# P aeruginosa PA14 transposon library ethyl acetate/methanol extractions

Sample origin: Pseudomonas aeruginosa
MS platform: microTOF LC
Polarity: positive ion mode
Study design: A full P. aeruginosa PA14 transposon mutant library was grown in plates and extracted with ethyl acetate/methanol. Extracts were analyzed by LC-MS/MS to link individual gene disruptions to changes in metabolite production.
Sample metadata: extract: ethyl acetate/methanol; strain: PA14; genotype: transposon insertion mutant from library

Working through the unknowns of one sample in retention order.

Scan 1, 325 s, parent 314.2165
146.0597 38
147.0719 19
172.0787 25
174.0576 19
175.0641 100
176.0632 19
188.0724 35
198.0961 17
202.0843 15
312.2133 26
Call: Reads as metal adduct ion. A better scan would help confirm this.

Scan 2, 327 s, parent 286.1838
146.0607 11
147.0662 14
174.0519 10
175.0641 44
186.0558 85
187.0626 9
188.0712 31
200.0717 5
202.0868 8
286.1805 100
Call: Reads as calcium adduct ion (CaC15H29NNa+).

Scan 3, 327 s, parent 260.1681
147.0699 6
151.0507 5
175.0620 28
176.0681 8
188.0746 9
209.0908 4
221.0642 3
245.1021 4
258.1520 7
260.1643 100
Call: Ion formula probably C16H22NO2+. A better scan would help confirm this.

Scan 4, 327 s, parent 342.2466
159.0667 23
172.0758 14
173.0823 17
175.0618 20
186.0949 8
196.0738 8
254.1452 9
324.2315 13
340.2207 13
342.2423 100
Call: Ion formula probably C22H32NO2+. A better scan would help confirm this.

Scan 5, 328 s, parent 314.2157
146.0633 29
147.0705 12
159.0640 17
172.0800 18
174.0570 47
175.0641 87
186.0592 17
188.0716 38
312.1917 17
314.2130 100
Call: Reads as metal adduct ion.

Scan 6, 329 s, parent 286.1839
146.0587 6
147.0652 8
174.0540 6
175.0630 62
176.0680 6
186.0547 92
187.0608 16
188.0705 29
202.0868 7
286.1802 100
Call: Reads as calcium adduct ion (CaC15H29NNa+).

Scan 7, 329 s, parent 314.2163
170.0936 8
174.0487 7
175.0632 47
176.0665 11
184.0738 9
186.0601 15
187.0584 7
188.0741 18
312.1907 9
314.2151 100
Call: Reads as metal adduct ion. A better scan would help confirm this.

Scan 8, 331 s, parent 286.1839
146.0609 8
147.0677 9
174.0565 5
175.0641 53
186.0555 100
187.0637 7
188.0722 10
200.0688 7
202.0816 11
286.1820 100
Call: Reads as calcium adduct ion (CaC15H29NNa+).
